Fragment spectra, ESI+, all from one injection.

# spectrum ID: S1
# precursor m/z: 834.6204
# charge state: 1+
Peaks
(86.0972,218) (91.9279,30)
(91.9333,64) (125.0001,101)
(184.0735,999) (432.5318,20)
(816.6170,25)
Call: Best ion formula, uncertain: C45H89NO10P+. Class: Glycerophospholipids. This scan alone may not settle the call. Estimated probability 0.83. RT = 492 s.
Peaks:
86.0972 = C5H12N+
125.0001 = C2H6O4P+
184.0735 = C5H15NO4P+

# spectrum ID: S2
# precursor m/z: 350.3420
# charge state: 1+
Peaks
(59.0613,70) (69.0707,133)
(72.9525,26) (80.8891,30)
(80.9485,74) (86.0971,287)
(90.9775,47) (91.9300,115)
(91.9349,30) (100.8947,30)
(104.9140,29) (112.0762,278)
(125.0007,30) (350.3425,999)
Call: C23H44NO+; most likely C23H43NO as [M+H]+. No structure assigned. Estimated probability 0.84. RT = 492 s.
Peaks:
69.0707 = C5H9+
86.0971 = C5H12N+
112.0762 = C6H10NO+
350.3425 = precursor

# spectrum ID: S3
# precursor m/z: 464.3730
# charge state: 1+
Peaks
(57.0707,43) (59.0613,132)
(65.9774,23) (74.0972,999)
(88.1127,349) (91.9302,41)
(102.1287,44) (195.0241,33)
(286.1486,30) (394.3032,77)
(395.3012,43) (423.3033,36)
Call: Best ion formula, uncertain: C28H50NO4+. This scan alone may not settle the call. Estimated probability 0.82. RT = 492 s.
Peaks:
57.0707 = C4H9+
74.0972 = C4H12N+
88.1127 = C5H14N+
102.1287 = C6H16N+

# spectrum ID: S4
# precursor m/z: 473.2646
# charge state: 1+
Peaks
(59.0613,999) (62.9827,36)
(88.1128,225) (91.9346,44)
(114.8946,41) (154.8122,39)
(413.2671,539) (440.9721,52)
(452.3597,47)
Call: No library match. Candidate ion formulas, none certain: C26H37N2O6+ (64% of fragment height). Fragments with one fitting formula: 88.1128 C5H14N+, 59.0613 C2H7N2+. RT = 496 s

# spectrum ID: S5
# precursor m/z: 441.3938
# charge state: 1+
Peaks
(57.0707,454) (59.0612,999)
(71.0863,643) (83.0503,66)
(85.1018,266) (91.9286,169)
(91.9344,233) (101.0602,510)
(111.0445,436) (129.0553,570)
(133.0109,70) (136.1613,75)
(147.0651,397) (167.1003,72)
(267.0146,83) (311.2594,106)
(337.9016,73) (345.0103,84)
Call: C27H53O4+; most likely C27H52O4 as [M+H]+. No structure assigned. Estimated probability 0.88. RT = 497 s.
Structure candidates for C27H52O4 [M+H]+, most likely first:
CCCCCCCCCCCCCOC(=O)CCCCC(=O)OCCCCCCCC (in silico) (14%)
other (86%)
Peaks:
57.0707 = C4H9+
71.0863 = C5H11+
83.0503 = C5H7O+
85.1018 = C6H13+
101.0602 = C5H9O2+
111.0445 = C6H7O2+
129.0553 = C6H9O3+
147.0651 = C6H11O4+
311.2594 = C19H35O3+

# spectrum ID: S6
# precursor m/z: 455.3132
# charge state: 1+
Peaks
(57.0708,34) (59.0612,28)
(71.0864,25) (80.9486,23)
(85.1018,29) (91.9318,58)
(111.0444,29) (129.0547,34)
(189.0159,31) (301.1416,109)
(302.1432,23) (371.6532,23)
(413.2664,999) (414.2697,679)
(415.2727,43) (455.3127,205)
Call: Best ion formula, uncertain: C27H44NaO4+. Estimated probability 0.58. RT = 500 s.
Structure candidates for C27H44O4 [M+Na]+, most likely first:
1-O-hexadecyl 2-O-propan-2-yl benzene-1,2-dicarboxylate, CCCCCCCCCCCCCCCCOC(=O)c1ccccc1C(=O)OC(C)C (29%)
other (71%)
Peaks:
301.1416 = C16H22NaO4+
413.2664 = C24H38NaO4+ loss of C3H6
455.3127 = precursor

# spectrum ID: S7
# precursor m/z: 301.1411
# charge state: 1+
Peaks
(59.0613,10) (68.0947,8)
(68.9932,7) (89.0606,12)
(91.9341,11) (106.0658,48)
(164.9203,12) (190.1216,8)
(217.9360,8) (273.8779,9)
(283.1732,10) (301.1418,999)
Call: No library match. No confident formula. Fragments with one fitting formula: 106.0658 C7H8N+, 89.0606 C4H9O2+, 59.0613 C2H7N2+. Often a marker: 89.0606 (polyethylene glycol unit); isomers are possible. RT = 501 s

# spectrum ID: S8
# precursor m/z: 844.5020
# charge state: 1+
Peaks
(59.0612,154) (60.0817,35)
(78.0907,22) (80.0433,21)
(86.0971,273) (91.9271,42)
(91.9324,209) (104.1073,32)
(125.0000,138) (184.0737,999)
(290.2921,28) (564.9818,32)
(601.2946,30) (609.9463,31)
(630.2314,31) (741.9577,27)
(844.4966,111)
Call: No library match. No confident formula. Fragments with one fitting formula: 86.0971 C5H12N+, 59.0612 C2H7N2+. RT = 501 s

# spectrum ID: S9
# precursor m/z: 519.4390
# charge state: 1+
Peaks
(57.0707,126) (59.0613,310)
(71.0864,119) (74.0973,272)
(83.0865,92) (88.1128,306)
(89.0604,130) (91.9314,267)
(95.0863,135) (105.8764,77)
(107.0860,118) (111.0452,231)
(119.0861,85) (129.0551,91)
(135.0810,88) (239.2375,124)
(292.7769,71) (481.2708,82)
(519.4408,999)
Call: Best ion formula, uncertain: C31H60NaO4+. This ion alone may not settle the call. RT = 502 s

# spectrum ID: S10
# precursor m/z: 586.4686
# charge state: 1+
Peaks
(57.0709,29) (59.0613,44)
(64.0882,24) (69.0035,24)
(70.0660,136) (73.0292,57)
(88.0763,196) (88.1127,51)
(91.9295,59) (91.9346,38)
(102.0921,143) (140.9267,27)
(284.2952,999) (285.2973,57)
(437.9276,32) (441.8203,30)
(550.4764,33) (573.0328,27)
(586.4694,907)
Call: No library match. No confident formula. Fragments with one fitting formula: 88.1127 C5H14N+, 88.0763 C4H10NO+, 73.0292 C3H5O2+, 70.0660 C4H8N+. RT = 503 s

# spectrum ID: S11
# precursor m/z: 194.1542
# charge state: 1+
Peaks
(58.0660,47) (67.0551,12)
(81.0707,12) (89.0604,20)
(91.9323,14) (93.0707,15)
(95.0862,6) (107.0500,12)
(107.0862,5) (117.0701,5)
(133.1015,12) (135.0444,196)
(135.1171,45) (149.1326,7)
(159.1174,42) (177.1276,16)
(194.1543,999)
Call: C12H20NO+; most likely C12H19NO as [M+H]+. No structure assigned. RT = 505 s

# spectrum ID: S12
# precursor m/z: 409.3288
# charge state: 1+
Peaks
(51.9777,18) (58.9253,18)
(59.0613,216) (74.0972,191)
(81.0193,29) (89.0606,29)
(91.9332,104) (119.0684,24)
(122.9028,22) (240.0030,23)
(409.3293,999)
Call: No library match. No confident formula. Fragments with one fitting formula: 89.0606 C4H9O2+, 74.0972 C4H12N+, 59.0613 C2H7N2+. RT = 506 s

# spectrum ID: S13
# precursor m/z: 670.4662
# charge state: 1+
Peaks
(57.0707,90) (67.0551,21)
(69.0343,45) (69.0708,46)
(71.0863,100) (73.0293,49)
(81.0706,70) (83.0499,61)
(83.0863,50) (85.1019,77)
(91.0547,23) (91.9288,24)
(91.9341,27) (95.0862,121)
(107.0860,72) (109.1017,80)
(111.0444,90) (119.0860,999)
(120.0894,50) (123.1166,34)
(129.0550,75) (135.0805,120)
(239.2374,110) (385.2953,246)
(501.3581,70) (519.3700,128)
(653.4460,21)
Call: C40H64NO7+; most likely C40H60O7 as [M+NH4]+. No structure assigned. Estimated probability 0.81. RT = 507 s.
Peaks:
57.0707 = C4H9+
69.0343 = C4H5O+
69.0708 = C5H9+
71.0863 = C5H11+
73.0293 = C3H5O2+
81.0706 = C6H9+
83.0499 = C5H7O+
83.0863 = C6H11+
85.1019 = C6H13+
95.0862 = C7H11+
107.0860 = C8H11+
109.1017 = C8H13+
111.0444 = C6H7O2+
119.0860 = C9H11+
129.0550 = C6H9O3+
135.0805 = C9H11O+
239.2374 = C16H31O+
385.2953 = C22H41O5+
501.3581 = C31H49O5+
519.3700 = C31H51O6+

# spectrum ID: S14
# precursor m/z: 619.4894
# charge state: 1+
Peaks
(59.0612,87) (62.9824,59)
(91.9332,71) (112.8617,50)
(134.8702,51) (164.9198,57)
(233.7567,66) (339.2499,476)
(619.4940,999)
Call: Best ion formula, uncertain: C33H67N2O8+. This ion alone may not settle the call. Estimated probability 0.81. RT = 508 s.
Peaks:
59.0612 = C2H7N2+
339.2499 = C15H35N2O6+
619.4940 = precursor

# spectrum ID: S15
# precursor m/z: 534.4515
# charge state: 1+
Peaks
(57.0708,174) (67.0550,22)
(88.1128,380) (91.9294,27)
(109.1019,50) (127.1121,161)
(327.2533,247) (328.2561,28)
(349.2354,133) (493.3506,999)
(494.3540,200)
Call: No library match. No confident formula. Fragments with one fitting formula: 109.1019 C8H13+, 88.1128 C5H14N+, 57.0708 C4H9+. RT = 509 s

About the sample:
Species: Homo sapiens
Mass spectrometer: Q-Exactive
Preparation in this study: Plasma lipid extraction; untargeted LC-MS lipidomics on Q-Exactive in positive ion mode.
Clinical group: early-stage lung cancer
Material: plasma
Method: positive mode LC-MS, Q-Exactive
Project: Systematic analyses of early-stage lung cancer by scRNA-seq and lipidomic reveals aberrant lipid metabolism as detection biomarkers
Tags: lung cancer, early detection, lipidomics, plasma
